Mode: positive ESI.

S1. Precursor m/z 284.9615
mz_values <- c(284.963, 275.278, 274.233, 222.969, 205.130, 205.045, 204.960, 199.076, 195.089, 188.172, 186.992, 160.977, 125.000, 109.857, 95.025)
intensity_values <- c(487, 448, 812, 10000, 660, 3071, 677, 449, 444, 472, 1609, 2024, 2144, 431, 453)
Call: The ion is C6H13Cl3O4P+. This scan alone may not settle the call. Elutes at 3.1 min.

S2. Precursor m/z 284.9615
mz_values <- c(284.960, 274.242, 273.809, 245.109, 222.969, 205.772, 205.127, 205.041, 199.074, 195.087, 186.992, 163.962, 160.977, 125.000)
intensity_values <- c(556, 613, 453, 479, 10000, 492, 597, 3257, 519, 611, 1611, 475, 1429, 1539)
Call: [M+H]+ of C6H12Cl3O4P, probably Tris(2-chloroethyl) phosphate, O=P(OCCCl)(OCCCl)OCCCl. This scan alone may not settle the call. Estimated probability 0.87. Elutes at 3.2 min.
Structure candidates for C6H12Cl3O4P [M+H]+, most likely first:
Tris(2-chloroethyl) phosphate, O=P(OCCCl)(OCCCl)OCCCl: 87%
none of these: 13%

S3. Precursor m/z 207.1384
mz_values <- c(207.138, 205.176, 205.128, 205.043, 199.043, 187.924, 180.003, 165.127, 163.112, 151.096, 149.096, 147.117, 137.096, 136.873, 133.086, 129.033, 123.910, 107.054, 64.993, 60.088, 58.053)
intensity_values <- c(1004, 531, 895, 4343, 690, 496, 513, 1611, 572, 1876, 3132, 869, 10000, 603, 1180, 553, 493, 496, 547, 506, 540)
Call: Ion formula probably C13H19O2+. Estimated probability 0.72. Elutes at 3.4 min.
Peak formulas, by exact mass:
137.096 = C9H13O+ loss of C4H6O
147.117 = C11H15+ loss of C2H4O2
149.096 = C10H13O+ loss of C3H6O
163.112 = C11H15O+ loss of C2H4O
165.127 = C11H17O+ loss of C2H2O
207.138 = precursor
Structure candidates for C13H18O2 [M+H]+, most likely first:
3,5,5-trimethyl-4-[(E)-3-oxobut-1-enyl]cyclohex-3-en-1-one, CC(=O)C=CC1=C(C)CC(=O)CC1(C)C: 5%
4-Oxo-b-ionone, CC(=O)C=CC1=C(C)C(=O)CCC1(C)C: 5%
none of these: 90%

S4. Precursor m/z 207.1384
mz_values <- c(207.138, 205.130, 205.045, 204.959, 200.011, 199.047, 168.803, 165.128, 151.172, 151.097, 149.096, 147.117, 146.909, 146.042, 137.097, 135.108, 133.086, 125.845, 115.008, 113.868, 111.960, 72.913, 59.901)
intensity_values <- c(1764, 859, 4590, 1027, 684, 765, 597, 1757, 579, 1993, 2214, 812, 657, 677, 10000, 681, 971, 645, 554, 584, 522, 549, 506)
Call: Ion formula probably C13H19O2+. Estimated probability 0.72. Elutes at 3.4 min.
Peak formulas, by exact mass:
137.097 = C9H13O+ loss of C4H6O
147.117 = C11H15+ loss of C2H4O2
149.096 = C10H13O+ loss of C3H6O
165.128 = C11H17O+ loss of C2H2O
207.138 = precursor
Structure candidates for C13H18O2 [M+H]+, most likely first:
3,5,5-trimethyl-4-[(E)-3-oxobut-1-enyl]cyclohex-3-en-1-one, CC(=O)C=CC1=C(C)CC(=O)CC1(C)C: 5%
4-Oxo-b-ionone, CC(=O)C=CC1=C(C)C(=O)CCC1(C)C: 5%
none of these: 90%

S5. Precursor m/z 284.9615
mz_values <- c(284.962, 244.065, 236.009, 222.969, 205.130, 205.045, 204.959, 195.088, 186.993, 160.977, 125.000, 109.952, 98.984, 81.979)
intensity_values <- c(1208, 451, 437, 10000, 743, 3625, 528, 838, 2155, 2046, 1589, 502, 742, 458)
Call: [M+H]+ of C6H12Cl3O4P; best candidate, uncertain: Tris(2-chloroethyl) phosphate, O=P(OCCCl)(OCCCl)OCCCl. Elutes at 3.2 min.

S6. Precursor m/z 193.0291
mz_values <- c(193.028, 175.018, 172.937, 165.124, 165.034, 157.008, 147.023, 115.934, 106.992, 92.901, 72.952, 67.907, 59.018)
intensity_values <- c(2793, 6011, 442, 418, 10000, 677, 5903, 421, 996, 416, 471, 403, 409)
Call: Neutral losses: H2O to 175.018, CO to 165.034, CH2O2 to 147.023. Elutes at 3.6 min.

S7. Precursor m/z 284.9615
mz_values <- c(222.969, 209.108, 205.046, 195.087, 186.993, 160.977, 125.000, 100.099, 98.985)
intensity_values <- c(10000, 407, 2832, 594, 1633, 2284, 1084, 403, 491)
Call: The ion is C6H13Cl3O4P+. This scan alone may not settle the call. Elutes at 3.4 min.

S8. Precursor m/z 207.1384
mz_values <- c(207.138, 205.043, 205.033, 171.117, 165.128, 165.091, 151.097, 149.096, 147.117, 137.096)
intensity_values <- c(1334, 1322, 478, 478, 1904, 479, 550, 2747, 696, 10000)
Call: Ion C13H19O2+, likely [M+H]+ of C13H18O2; structure open. Estimated probability 0.90. Elutes at 4.0 min.
Peak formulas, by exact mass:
137.096 = C9H13O+ loss of C4H6O
147.117 = C11H15+ loss of C2H4O2
149.096 = C10H13O+ loss of C3H6O
165.091 = C10H13O2+ loss of C3H6
165.128 = C11H17O+ loss of C2H2O
171.117 = C13H15+ loss of 2 H2O
207.138 = precursor
Structure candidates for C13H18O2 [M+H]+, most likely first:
3,5,5-trimethyl-4-[(E)-3-oxobut-1-enyl]cyclohex-3-en-1-one, CC(=O)C=CC1=C(C)CC(=O)CC1(C)C: 8%
4-Oxo-b-ionone, CC(=O)C=CC1=C(C)C(=O)CCC1(C)C: 5%
none of these: 87%

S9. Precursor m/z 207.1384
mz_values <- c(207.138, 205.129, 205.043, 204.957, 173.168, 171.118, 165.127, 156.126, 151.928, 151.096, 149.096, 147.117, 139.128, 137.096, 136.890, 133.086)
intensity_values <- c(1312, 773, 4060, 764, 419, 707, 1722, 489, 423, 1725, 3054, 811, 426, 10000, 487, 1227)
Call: Ion C13H19O2+, likely [M+H]+ of C13H18O2; structure open. Estimated probability 0.72. Elutes at 3.5 min.
Peak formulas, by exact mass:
137.096 = C9H13O+ loss of C4H6O
147.117 = C11H15+ loss of C2H4O2
149.096 = C10H13O+ loss of C3H6O
165.127 = C11H17O+ loss of C2H2O
171.118 = C13H15+ loss of 2 H2O
207.138 = precursor
Structure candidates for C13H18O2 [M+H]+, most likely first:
3,5,5-trimethyl-4-[(E)-3-oxobut-1-enyl]cyclohex-3-en-1-one, CC(=O)C=CC1=C(C)CC(=O)CC1(C)C: 5%
4-Oxo-b-ionone, CC(=O)C=CC1=C(C)C(=O)CCC1(C)C: 5%
none of these: 90%

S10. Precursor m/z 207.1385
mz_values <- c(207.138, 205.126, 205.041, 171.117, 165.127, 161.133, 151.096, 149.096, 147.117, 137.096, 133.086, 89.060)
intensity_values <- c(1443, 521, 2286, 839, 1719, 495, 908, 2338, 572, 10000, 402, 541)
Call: Ion C13H19O2+, likely [M+H]+ of C13H18O2; structure open. Estimated probability 0.89. Elutes at 3.6 min.
Peak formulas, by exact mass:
137.096 = C9H13O+ loss of C4H6O
147.117 = C11H15+ loss of C2H4O2
149.096 = C10H13O+ loss of C3H6O
161.133 = C12H17+ loss of CH2O2
165.127 = C11H17O+ loss of C2H2O
171.117 = C13H15+ loss of 2 H2O
207.138 = precursor
Structure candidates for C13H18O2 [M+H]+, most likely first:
3,5,5-trimethyl-4-[(E)-3-oxobut-1-enyl]cyclohex-3-en-1-one, CC(=O)C=CC1=C(C)CC(=O)CC1(C)C: 8%
4-Oxo-b-ionone, CC(=O)C=CC1=C(C)C(=O)CCC1(C)C: 5%
none of these: 87%

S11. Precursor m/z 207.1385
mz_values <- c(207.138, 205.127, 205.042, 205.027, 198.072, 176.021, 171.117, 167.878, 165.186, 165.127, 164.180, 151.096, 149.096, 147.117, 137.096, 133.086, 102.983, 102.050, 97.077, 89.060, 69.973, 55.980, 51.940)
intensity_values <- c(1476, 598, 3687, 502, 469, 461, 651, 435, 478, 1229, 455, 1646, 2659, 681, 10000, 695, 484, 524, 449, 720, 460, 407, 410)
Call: Ion formula probably C13H19O2+. This scan alone may not settle the call. Estimated probability 0.70. Elutes at 3.4 min.
Peak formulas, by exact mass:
137.096 = C9H13O+ loss of C4H6O
147.117 = C11H15+ loss of C2H4O2
149.096 = C10H13O+ loss of C3H6O
165.127 = C11H17O+ loss of C2H2O
171.117 = C13H15+ loss of 2 H2O
207.138 = precursor

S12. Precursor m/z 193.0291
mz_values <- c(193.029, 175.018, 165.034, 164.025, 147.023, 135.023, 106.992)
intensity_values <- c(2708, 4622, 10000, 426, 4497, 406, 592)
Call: Neutral losses: H2O to 175.018, CO to 165.034, CH2O2 to 147.023. Elutes at 3.5 min.

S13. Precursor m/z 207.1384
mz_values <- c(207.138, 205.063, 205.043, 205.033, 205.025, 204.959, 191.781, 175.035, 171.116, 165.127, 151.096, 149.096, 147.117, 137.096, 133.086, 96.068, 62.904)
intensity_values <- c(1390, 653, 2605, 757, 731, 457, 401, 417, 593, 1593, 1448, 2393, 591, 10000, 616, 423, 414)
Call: Ion formula probably C13H19O2+. This scan alone may not settle the call. Estimated probability 0.67. Elutes at 3.6 min.
Peak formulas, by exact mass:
137.096 = C9H13O+ loss of C4H6O
147.117 = C11H15+ loss of C2H4O2
149.096 = C10H13O+ loss of C3H6O
165.127 = C11H17O+ loss of C2H2O
171.116 = C13H15+ loss of 2 H2O
207.138 = precursor

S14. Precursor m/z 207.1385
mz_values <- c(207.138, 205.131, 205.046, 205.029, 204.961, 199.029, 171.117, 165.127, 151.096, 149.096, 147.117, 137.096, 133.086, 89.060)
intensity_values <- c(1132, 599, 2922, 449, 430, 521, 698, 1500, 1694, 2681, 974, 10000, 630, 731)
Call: Ion formula probably C13H19O2+. This scan alone may not settle the call. Estimated probability 0.68. Elutes at 3.5 min.
Peak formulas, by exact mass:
137.096 = C9H13O+ loss of C4H6O
147.117 = C11H15+ loss of C2H4O2
149.096 = C10H13O+ loss of C3H6O
165.127 = C11H17O+ loss of C2H2O
171.117 = C13H15+ loss of 2 H2O

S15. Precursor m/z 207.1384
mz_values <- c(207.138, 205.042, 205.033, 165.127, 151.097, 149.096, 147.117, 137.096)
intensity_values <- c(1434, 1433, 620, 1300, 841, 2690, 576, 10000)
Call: Ion formula probably C13H19O2+. This scan alone may not settle the call. Estimated probability 0.66. Elutes at 3.7 min.
Peak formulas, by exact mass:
137.096 = C9H13O+ loss of C4H6O
147.117 = C11H15+ loss of C2H4O2
149.096 = C10H13O+ loss of C3H6O
165.127 = C11H17O+ loss of C2H2O
207.138 = precursor

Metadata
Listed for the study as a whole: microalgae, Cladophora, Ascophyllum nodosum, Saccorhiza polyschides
Instrument: LTQ Orbitrap
Material: microalgal culture extract
Strain: CCAP 211-75
Extract: ethyl acetate
Title: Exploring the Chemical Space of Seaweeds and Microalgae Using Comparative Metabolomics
